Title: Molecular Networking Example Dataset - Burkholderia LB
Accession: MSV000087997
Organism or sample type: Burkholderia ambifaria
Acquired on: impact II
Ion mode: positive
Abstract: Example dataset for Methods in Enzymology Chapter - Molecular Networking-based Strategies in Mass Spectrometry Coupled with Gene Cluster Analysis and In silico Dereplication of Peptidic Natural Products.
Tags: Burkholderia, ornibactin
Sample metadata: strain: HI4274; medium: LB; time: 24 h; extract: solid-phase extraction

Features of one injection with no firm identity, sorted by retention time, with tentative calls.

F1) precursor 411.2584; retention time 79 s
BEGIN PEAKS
• 411.261/2 precursor
• 213.123/100 C10H17N2O3+
• 171.149/5 C9H19N2O+
• 116.070/11 C5H10NO2+
• 72.080/7 C4H10N+
• 70.065/15 C4H8N+
END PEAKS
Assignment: Likely CC(C)C(N)C(=O)NC(C(=O)N1CCCC1C(=O)N1CCCC1C(=O)O)C(C)C or a close isomer (C20H34N4O5, [M+H]+).
Structure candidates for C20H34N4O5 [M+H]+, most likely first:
  76% CC(C)C(N)C(=O)NC(C(=O)N1CCCC1C(=O)N1CCCC1C(=O)O)C(C)C
  24% other

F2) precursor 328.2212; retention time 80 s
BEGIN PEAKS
• 328.222/58 precursor
• 229.154/100 C11H21N2O3+
• 213.159/45 C11H21N2O2+
• 211.144/20 C11H19N2O2+
• 197.128/19 C10H17N2O2+
• 185.164/54 C10H21N2O+
• 183.148/13 C10H19N2O+
• 116.070/89 C5H10NO2+
• 98.060/4
• 86.096/56 C5H12N+
• 70.065/74 C4H8N+
END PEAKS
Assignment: Tentatively Leu-Val-Pro, CC(C)CC(N)C(=O)NC(C(=O)N1CCCC1C(=O)O)C(C)C or a related isomer (C16H29N3O4, [M+H]+).
Structure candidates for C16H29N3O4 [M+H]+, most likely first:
  14% Ile-Val-Pro, CCC(C)C(N)C(=O)NC(C(=O)N1CCCC1C(=O)O)C(C)C
  6% Leu-Val-Pro, CC(C)CC(N)C(=O)NC(C(=O)N1CCCC1C(=O)O)C(C)C
  6% Val-Ile-Pro, CCC(C)C(NC(=O)C(N)C(C)C)C(=O)N1CCCC1C(=O)O
  74% other

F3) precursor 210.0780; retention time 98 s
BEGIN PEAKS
• 210.079/100 precursor
• 154.073/4
• 123.010/8 C3H7O3S+
• 100.075/6 C5H10NO+
• 70.065/11 C4H8N+
END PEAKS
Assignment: [M+H]+ of C7H15NO4S; best candidate, uncertain: 3[N-Morpholino]propane sulfonic acid, O=S(=O)(O)CCCN1CCOCC1.
Structure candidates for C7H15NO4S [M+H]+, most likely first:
  64% 3[N-Morpholino]propane sulfonic acid, O=S(=O)(O)CCCN1CCOCC1
  36% other
